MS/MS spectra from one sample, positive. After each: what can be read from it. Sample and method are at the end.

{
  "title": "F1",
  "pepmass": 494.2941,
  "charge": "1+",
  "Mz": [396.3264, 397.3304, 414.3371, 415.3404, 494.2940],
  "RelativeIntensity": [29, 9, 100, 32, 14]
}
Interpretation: Likely formula C27H43NO5S ([M+H]+, ion C27H44NO5S+). Confidence 0.81. Observed at 3.5 min.
Assigned peaks: 396.3264 C27H42NO+ (H2O4S lost) | 414.3371 C27H44NO2+ (SO3 lost) | 494.2940 precursor

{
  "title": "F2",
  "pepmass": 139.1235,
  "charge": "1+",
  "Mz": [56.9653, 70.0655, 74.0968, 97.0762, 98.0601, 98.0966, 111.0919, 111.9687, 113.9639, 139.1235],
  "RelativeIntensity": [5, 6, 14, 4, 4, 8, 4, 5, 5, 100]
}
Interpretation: Best ion formula, uncertain: C8H15N2+. The call may need more than this one scan. Observed at 3.5 min.

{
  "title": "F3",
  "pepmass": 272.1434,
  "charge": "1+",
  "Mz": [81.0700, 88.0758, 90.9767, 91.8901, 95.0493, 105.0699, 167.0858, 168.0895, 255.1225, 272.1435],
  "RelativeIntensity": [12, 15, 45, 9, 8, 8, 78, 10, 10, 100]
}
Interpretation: Low-mass fragments fit 105.0699 C8H9+, 95.0493 C6H7O+, 88.0758 C4H10NO+, 81.0700 C6H9+. Observed at 3.5 min.

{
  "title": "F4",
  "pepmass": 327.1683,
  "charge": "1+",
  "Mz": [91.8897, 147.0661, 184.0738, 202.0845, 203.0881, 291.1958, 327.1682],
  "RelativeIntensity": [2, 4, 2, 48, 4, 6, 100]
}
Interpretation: Likely formula C17H24N2O3 ([M+Na]+, ion C17H24N2NaO3+). A better scan would help confirm this. Confidence 0.74. Observed at 3.5 min.
Assigned peaks: 184.0738 C10H11NNaO+ (C7H13NO2 lost) | 202.0845 C10H13NNaO2+ (C7H11NO lost) | 327.1682 precursor

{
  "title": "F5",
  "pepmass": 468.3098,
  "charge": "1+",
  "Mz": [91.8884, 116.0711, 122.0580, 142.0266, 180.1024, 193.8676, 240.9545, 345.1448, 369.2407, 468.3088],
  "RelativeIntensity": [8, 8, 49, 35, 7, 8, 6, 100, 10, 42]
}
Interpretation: Ion formula C27H43NNaO4+; adduct and structure open. Another ion of the same compound would help confirm this. Observed at 3.5 min.

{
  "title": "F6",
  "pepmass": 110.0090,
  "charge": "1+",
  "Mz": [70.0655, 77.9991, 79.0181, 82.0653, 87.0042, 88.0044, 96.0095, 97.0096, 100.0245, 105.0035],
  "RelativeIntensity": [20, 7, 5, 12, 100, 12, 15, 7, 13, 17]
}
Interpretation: Likely magnesium adduct ion: MgC3H4NO2+. Confidence 0.94. Observed at 3.6 min.

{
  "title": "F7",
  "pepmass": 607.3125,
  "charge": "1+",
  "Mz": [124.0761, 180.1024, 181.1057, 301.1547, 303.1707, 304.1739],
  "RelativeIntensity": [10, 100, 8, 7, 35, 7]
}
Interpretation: Best ion formula, uncertain: C33H43N4O7+. Confidence 0.82. Observed at 3.6 min.
Assigned peaks: 124.0761 C7H10NO+ | 180.1024 C10H14NO2+ | 301.1547 C17H21N2O3+ | 303.1707 C17H23N2O3+

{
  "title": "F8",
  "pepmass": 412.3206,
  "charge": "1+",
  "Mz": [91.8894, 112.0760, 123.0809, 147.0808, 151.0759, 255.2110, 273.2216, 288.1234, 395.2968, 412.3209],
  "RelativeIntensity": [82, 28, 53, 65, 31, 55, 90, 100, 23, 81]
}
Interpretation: Best ion formula, uncertain: C27H42NO2+. A better scan would help confirm this. Confidence 0.81. Observed at 3.6 min.
Assigned peaks: 112.0760 C6H10NO+ | 123.0809 C8H11O+ | 147.0808 C10H11O+ | 151.0759 C9H11O2+ | 255.2110 C19H27+ (C8H15NO2 lost) | 273.2216 C19H29O+ (C8H13NO lost) | 412.3209 precursor
Chance of each structure for C27H41NO2 [M+H]+: Cyclopamine, CC1=C2CC3C(CC=C4CC(O)CCC43C)C2CCC12OC1CC(C)CNC1C2C 30% | CC1=C2CC3C(CC=C4CC(O)CCC43C)C2CC2OC3CC(C)CNC3C(C)C12 5% | not listed 65%

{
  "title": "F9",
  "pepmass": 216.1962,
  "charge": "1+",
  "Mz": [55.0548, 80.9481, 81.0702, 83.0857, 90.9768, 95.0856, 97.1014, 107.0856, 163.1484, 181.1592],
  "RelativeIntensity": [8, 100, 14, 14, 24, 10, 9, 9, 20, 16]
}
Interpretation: Ion formula C12H26NO2+; adduct and structure open. Some main peaks are unassigned, so the spectrum may be mixed. Observed at 3.6 min.

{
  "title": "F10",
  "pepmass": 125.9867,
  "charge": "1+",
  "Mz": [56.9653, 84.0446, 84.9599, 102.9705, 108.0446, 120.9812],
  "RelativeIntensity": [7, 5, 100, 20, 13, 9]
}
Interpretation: Likely calcium adduct ion: CaC3H4NO2+. Confidence 0.65. Observed at 3.6 min.

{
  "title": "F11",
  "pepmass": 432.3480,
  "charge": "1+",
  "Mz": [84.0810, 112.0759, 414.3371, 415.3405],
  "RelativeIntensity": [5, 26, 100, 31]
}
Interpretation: [M+H]+ of C27H45NO3; a weak lead is CC1CNC2C(C)C3C(CC4C5CCC6CC(O)CCC6(C)C5CCC43C)OC2(O)C1 or something close to it. Class: Steroids and steroid derivatives. Confidence 0.51. Observed at 3.6 min.
Assigned peaks: 84.0810 C5H10N+ | 112.0759 C6H10NO+ | 414.3371 C27H44NO2+ (H2O lost)
Chance of each structure for C27H45NO3 [M+H]+: CC1CNC2C(C)C3C(CC4C5CCC6CC(O)CCC6(C)C5CCC43C)OC2(O)C1 35% | CC1CNC2(CC1O)OC1CC3C4CCC5CC(O)CCC5(C)C4CCC3(C)C1C2C 6% | Peimine, CC1CCC2N(C1)CC1C3CC4C(CC(O)C5CC(O)CCC54C)C3CCC1C2(C)O 3% | not listed 56%

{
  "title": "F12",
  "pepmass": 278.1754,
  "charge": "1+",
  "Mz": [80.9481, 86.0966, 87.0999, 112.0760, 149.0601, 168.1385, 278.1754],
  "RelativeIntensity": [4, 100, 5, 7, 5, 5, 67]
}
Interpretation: Likely O=C(CCCCc1ccc(O)c(O)c1)N1CCCCC1 (C16H23NO3, [M+H]+). Confidence 0.80. Observed at 3.6 min.
Assigned peaks: 86.0966 C5H12N+ (piece *N1CCCCC1) | 112.0760 C6H10NO+ (piece *C(=O)N1CCCCC1) | 149.0601 C9H9O2+ (C7H15NO lost) | 168.1385 C10H18NO+ (piece *CCCCC(=O)N1CCCCC1) | 278.1754 precursor
Chance of each structure for C16H23NO3 [M+H]+: O=C(CCCCc1ccc(O)c(O)c1)N1CCCCC1 80% | not listed 20%

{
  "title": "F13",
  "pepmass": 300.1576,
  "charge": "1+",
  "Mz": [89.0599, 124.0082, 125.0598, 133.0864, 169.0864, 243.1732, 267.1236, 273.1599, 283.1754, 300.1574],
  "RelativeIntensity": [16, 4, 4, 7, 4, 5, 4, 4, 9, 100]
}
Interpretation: Likely O=C(CCCCc1ccc(O)c(O)c1)N1CCCCC1 (C16H23NO3, [M+Na]+). Class: Piperidines. Another ion of the same compound would help confirm this. Confidence 0.75. Observed at 3.6 min.
Assigned peaks: 125.0598 C7H9O2+ (piece *Cc1ccc(O)c(O)c1) | 169.0864 C9H13O3+ (C7H10NNa lost) | 300.1574 precursor

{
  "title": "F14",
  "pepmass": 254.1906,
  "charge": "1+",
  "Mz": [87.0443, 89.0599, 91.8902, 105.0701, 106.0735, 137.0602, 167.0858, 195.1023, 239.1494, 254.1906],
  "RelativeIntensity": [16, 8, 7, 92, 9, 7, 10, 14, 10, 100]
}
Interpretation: Best ion formula, uncertain: C18H24N+. Confidence 0.86. Observed at 3.6 min.
Assigned peaks: 105.0701 C8H9+ (C10H15N lost) | 167.0858 C13H11+ (C5H13N lost) | 254.1906 precursor

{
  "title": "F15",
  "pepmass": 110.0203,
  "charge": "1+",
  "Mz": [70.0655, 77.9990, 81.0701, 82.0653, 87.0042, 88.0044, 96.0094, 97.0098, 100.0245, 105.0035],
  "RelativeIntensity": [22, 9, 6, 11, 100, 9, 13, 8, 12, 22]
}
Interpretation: Likely magnesium adduct ion: MgC2H4N3O+. Confidence 0.91. Observed at 3.7 min.

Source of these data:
Source: Homo sapiens
Acquired on: Q Exactive
Preparation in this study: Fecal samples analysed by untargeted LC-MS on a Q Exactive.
Material: feces
Clinical group: inflammatory bowel disease
Title: IBD Stool Samples Metabolomics
